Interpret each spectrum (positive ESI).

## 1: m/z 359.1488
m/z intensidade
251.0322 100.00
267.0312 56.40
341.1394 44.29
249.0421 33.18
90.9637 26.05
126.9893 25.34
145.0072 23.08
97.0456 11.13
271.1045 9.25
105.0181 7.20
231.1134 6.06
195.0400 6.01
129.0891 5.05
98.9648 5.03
Best ion formula, uncertain: C20H23O6+. Much of the strong signal is not assigned to this ion. RT 4.8 min.

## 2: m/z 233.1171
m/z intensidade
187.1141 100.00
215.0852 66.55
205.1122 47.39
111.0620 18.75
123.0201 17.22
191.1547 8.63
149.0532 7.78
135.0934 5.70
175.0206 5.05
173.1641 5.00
The ion is C14H17O3+. This scan alone may not settle the call. Much of the strong signal is not assigned to this ion. RT 5.4 min.

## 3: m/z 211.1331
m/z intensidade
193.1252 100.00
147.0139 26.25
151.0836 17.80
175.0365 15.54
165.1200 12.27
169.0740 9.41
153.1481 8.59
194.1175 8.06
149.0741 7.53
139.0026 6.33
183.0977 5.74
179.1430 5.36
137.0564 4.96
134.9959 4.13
The ion is C12H19O3+. This scan alone may not settle the call. RT 5.5 min.

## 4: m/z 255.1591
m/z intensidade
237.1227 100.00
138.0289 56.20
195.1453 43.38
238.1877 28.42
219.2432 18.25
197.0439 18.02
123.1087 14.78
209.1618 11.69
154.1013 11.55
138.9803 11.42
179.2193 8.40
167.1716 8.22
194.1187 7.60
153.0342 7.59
Best ion formula, uncertain: C14H23O4+. This scan alone may not settle the call. Much of the strong signal is not assigned to this ion. RT 5.5 min.

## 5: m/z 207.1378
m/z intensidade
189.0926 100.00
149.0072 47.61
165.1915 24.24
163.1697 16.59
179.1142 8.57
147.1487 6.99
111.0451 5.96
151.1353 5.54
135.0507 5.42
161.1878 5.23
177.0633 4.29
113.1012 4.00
The ion is C13H19O2+. This scan alone may not settle the call. Much of the strong signal is not assigned to this ion. RT 6.4 min.

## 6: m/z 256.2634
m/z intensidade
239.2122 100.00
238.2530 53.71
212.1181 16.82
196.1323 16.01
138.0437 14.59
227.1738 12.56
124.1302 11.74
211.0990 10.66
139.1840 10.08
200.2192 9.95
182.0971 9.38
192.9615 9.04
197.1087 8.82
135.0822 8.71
Best ion formula, uncertain: C16H34NO+. RT 5.4 min.

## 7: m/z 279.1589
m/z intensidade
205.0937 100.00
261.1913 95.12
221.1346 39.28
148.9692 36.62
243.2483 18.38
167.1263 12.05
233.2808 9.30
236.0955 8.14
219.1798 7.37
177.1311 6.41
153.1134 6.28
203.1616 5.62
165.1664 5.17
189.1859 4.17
The ion is C16H23O4+. This scan alone may not settle the call. Much of the strong signal is not assigned to this ion. RT 5.1 min.

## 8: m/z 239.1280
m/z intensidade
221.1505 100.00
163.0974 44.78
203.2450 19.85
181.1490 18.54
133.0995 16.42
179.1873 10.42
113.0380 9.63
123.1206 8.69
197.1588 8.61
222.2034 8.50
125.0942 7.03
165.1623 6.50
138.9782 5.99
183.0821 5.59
The ion is C13H19O4+. This scan alone may not settle the call. Much of the strong signal is not assigned to this ion. RT 6.1 min.

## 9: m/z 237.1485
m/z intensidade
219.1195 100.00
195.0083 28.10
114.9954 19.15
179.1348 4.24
The ion is C14H21O3+. This scan alone may not settle the call. Much of the strong signal is not assigned to this ion. RT 6.3 min.

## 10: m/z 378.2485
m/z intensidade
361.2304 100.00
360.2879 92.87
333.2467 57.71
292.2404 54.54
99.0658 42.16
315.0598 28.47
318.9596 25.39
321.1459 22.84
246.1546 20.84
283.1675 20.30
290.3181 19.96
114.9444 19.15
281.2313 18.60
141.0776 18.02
Best ion formula, uncertain: C18H36NO7+. This ion alone may not settle the call. Much of the strong signal is not assigned to this ion. RT 5.1 min.

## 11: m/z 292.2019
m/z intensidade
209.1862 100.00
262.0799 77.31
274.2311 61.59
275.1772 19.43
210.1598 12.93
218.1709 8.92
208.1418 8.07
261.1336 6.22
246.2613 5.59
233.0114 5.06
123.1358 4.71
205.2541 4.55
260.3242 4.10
Best ion formula, uncertain: C16H26N3O2+. This scan alone may not settle the call. RT 5.8 min.

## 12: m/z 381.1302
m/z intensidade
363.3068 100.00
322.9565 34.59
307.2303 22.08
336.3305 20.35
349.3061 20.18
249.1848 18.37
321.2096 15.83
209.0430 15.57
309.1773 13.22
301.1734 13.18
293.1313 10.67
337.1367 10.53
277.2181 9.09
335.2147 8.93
Best ion formula, uncertain: C20H22NaO6+. This scan alone may not settle the call. RT 5.0 min.

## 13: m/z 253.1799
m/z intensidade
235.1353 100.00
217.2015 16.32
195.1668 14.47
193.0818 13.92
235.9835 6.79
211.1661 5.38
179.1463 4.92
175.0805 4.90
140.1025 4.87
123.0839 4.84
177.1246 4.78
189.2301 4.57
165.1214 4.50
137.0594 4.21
The ion is C15H25O3+. This scan alone may not settle the call. Much of the strong signal is not assigned to this ion. RT 5.3 min.

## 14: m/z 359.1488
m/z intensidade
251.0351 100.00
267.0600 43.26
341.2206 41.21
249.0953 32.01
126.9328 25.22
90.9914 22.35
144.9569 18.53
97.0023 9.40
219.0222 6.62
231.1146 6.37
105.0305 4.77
Best ion formula, uncertain: C20H23O6+. This scan alone may not settle the call. Much of the strong signal is not assigned to this ion. RT 5.9 min.

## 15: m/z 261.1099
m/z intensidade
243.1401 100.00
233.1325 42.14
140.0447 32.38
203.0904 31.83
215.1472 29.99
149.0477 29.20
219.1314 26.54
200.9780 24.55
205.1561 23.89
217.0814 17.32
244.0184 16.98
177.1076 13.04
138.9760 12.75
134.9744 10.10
The ion is C13H18NaO4+. This ion alone may not settle the call. Much of the strong signal is not assigned to this ion. RT 6.0 min.

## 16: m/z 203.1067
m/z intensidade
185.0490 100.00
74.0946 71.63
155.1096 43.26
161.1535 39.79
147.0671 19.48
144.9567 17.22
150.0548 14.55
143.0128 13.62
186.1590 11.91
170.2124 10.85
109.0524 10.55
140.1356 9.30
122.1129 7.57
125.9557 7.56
Best ion formula, uncertain: C13H15O2+. This ion alone may not settle the call. Much of the strong signal is not assigned to this ion. RT 6.4 min.

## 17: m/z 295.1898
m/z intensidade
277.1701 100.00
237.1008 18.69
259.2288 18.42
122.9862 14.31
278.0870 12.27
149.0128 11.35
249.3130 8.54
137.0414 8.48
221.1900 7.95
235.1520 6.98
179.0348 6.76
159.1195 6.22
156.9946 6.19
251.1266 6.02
The ion is C17H27O4+. This scan alone may not settle the call. Much of the strong signal is not assigned to this ion. RT 6.2 min.

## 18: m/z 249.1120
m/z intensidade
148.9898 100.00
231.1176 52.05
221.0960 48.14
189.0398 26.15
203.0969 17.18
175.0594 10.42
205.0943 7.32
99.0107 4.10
The ion is C14H17O4+. This scan alone may not settle the call. Much of the strong signal is not assigned to this ion. RT 5.6 min.

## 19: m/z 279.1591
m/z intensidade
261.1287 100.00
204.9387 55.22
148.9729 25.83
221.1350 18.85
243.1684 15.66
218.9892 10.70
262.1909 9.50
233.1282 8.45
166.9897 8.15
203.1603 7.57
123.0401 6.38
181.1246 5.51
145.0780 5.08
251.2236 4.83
The ion is C16H23O4+. This scan alone may not settle the call. Much of the strong signal is not assigned to this ion. RT 6.1 min.

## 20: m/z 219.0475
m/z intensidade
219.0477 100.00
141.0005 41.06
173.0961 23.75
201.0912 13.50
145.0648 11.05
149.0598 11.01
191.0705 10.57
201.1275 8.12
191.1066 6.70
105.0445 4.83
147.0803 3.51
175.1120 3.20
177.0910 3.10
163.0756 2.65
Likely Diphenylsulfone, O=S(=O)(c1ccccc1)c1ccccc1 (C12H10O2S, [M+H]+). RT 6.1 min.

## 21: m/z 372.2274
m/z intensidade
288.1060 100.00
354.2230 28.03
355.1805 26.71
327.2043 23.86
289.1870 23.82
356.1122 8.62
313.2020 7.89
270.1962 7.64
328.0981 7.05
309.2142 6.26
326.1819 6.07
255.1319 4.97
The ion is C21H30N3O3+. This scan alone may not settle the call. Much of the strong signal is not assigned to this ion. RT 6.2 min.

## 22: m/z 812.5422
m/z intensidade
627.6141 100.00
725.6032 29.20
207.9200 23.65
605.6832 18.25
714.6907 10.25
Best ion formula, uncertain: C44H79NO10P+. This scan alone may not settle the call. Much of the strong signal is not assigned to this ion. RT 6.3 min.

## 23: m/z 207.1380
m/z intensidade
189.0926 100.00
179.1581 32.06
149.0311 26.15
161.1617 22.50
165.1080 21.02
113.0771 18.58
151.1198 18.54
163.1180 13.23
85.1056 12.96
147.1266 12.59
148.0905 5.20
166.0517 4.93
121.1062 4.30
The ion is C13H19O2+. This scan alone may not settle the call. Much of the strong signal is not assigned to this ion. RT 5.4 min.

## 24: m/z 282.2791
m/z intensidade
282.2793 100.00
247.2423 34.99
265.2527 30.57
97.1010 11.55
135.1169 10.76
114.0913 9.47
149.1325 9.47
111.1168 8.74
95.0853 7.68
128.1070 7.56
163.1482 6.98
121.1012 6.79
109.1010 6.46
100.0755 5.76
A weak lead: FA 18:1 amide, C18H35NO, [M+H]+. Estimated probability 0.61. RT 6.2 min.
Peaks:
- 95.0853: C7H11+
- 97.1010: C7H13+
- 100.0755: C5H10NO+
- 109.1010: C8H13+
- 111.1168: C8H15+
- 114.0913: C6H12NO+
- 121.1012: C9H13+
- 128.1070: C7H14NO+
- 135.1169: C10H15+
- 149.1325: C11H17+
- 247.2423: C18H31+
- 265.2527: C18H33O+
- 282.2793: precursor

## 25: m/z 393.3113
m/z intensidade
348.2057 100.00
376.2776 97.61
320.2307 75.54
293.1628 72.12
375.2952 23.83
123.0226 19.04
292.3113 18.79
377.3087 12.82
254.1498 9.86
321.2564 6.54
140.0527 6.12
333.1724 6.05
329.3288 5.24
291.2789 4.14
Best ion formula, uncertain: C23H41N2O3+. This scan alone may not settle the call. Much of the strong signal is not assigned to this ion. RT 6.1 min.

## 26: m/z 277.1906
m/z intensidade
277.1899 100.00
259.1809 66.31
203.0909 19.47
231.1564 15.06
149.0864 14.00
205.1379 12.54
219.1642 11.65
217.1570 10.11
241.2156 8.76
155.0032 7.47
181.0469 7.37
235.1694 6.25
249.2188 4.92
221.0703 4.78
Best ion formula, uncertain: C16H25N2O2+. RT 6.2 min.

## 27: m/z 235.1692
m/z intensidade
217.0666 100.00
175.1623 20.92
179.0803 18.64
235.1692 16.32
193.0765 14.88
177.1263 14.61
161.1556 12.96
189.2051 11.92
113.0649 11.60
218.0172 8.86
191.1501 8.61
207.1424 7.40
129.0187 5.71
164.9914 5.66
Best ion formula, uncertain: C15H23O2+. This scan alone may not settle the call. Much of the strong signal is not assigned to this ion. RT 5.0 min.

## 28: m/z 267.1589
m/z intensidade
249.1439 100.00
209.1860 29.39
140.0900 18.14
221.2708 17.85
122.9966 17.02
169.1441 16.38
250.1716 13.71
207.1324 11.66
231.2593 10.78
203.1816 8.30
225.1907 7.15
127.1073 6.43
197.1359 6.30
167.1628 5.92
Best ion formula, uncertain: C15H23O4+. Much of the strong signal is not assigned to this ion. RT 5.2 min.

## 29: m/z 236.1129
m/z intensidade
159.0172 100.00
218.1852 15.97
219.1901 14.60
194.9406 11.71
Best ion formula, uncertain: C9H18NO6+. This scan alone may not settle the call. Much of the strong signal is not assigned to this ion. RT 4.9 min.

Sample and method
Sample origin: Homo sapiens
MS platform: LTQ Orbitrap Velos
Study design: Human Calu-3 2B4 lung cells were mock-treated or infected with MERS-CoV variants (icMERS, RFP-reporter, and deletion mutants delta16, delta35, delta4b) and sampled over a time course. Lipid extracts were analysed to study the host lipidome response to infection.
Treatment: MERS-CoV expressing RFP infection
Time: 0 hours
Material: Calu-3 2B4 cells
Method: lipidomics, positive mode
Study: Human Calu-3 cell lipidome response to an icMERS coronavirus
